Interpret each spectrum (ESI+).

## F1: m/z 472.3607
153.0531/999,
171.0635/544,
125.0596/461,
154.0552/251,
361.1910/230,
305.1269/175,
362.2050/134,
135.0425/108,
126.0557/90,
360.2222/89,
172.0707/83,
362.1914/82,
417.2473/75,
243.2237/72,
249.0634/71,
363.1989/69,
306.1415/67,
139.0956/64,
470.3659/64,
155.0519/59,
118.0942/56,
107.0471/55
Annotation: Tentative composition C26H50NO6+. A better scan would help confirm this. Estimated probability 0.69. Observed at 556 s.
Peaks: 125.0596 C7H9O2+; 135.0425 C8H7O2+; 153.0531 C8H9O3+; 171.0635 C8H11O4+

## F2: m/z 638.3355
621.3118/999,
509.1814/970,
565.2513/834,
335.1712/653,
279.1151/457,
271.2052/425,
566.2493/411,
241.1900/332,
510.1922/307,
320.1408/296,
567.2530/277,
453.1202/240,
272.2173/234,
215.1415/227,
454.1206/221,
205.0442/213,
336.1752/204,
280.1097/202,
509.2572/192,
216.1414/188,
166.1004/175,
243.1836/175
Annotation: Losses from the precursor: NH3 to 621.3118. No formula scored well. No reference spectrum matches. Observed at 549 s.

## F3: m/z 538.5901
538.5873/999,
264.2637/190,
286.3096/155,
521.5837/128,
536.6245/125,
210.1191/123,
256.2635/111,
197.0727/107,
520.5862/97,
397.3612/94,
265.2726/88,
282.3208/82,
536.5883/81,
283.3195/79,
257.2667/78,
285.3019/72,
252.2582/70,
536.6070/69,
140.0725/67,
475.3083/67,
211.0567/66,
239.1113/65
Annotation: Tentative composition C36H76NO+. A better scan would help confirm this. Observed at 536 s.

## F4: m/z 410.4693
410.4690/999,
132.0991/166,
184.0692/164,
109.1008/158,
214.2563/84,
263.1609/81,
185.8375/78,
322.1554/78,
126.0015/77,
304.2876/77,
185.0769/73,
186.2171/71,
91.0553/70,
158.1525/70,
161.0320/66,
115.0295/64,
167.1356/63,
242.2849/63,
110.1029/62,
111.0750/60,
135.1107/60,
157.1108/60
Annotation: Tentative composition C28H60N+. Observed at 556 s.

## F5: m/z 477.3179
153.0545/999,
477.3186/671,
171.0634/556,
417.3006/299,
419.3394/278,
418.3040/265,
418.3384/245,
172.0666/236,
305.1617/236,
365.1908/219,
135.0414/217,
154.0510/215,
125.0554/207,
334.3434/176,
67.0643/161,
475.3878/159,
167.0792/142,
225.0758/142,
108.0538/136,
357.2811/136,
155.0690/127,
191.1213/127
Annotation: Tentative composition C28H45O6+. Some main peaks are unassigned, so the spectrum may be mixed. Observed at 544 s.

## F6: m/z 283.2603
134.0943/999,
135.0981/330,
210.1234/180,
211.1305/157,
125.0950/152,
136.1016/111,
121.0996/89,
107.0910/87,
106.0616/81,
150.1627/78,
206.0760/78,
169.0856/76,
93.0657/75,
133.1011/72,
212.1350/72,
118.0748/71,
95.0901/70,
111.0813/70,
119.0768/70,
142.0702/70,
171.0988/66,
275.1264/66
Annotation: Tentative composition C18H35O2+. A better scan would help confirm this. Some main peaks are unassigned, so the spectrum may be mixed. Observed at 507 s.

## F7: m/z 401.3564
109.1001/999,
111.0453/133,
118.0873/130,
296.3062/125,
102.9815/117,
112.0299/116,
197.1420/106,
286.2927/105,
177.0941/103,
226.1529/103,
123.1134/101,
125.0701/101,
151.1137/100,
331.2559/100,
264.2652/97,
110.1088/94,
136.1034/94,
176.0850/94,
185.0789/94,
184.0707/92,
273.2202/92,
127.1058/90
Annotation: Fragments with one fitting formula: 109.1001 C8H13+. No formula scored well. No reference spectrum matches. Observed at 525 s.

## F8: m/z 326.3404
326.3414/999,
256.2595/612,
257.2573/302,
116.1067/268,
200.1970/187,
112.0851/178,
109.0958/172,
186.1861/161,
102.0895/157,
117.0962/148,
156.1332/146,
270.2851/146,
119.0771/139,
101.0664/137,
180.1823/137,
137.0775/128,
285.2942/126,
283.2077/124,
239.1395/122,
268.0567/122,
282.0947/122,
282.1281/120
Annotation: Composition C21H44NO+; not identified further. A better scan would help confirm this. Some main peaks are unassigned, so the spectrum may be mixed. Observed at 551 s.

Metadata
Organism listed for the study: Homo sapiens
Acquired on: maXis
Sample metadata: dose: pH 6.5
Data set: WinCF pH Experiment Dec 2015
Tags: Cystic Fibrosis
